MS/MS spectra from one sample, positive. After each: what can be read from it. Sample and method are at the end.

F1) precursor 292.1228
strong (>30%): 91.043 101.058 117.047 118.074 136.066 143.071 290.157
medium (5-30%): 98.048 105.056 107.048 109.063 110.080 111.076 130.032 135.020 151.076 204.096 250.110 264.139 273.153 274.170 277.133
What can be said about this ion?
Losses from the precursor: C2H2O to 250.110. RT 563 s.

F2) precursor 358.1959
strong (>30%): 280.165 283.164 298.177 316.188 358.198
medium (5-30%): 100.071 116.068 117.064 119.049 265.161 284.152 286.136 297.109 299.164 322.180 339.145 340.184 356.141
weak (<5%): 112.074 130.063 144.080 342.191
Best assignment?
Losses from the precursor: H2O to 340.184, C2H5NO2 to 283.164. Small ions: 116.068 C5H10NO2+. Formula candidates: C16H28N3O6+ (score 0.19, explains 72%). RT 601 s.

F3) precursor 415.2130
strong (>30%): 415.213 [C25H27N4O2+ (precursor)]
medium (5-30%): 97.074 [C5H9N2+] 144.082 272.139
weak (<5%): 95.059 [C5H7N2+] 96.064 98.078 109.080 110.089 115.056 [C9H7+] 117.068 [C9H9+] 123.084 124.105 130.063 [C9H8N+] 143.073 145.083 146.062 148.038 [C8H6NO2+] 268.196 273.145 388.176 413.174
What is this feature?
Tentative composition C25H27N4O2+. RT 602 s.

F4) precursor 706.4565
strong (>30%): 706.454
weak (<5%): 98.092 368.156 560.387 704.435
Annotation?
Tentative composition C39H64NO10+. RT 614 s.

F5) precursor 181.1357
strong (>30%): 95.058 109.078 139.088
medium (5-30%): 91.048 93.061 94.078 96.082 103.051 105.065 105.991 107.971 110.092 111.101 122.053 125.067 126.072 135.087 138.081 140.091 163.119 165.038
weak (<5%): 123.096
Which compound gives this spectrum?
Tentative composition C10H17N2O+. This scan alone may not settle the call. Some main peaks are unassigned, so the spectrum may be mixed. RT 618 s.

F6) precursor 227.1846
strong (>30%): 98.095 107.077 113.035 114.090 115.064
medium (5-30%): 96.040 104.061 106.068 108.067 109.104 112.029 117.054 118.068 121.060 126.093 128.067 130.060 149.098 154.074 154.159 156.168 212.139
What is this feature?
Small ions: 154.159 C10H20N+, 98.095 C6H12N+. RT 659 s.

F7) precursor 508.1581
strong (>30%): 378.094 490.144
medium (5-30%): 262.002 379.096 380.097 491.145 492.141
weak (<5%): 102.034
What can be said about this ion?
Losses from the precursor: H2O to 490.144. Formula candidates: C25H25F3NO7+ (score 0.22, explains 88%). RT 665 s.

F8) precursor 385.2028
strong (>30%): 144.081 [C10H10N+] 385.203 [C24H25N4O+ (precursor)]
medium (5-30%): 117.068 [C9H9+]
weak (<5%): 99.052 103.059 115.054 [C9H7+] 116.057 118.066 128.058 143.077 145.087 242.125 383.187
Identity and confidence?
Tentative composition C24H25N4O+. RT 671 s.
Ranked candidates for C24H26N4O2 [M+H-H2O]+: N,N'-bis[2-(1H-indol-3-yl)ethyl]butanediamide, O=C(CCC(=O)NCCc1c[nH]c2ccccc12)NCCc1c[nH]c2ccccc12 (0.19) | not listed (0.81)

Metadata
Source: Bacillus
Instrument: micrOTOF-Q II
Medium: A1 liquid medium
Material: bacterial culture extract
Setting: marine, Antarctica
Method: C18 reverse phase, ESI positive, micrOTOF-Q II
Extract: ethyl acetate
Insecticidal activity class: C
Dataset: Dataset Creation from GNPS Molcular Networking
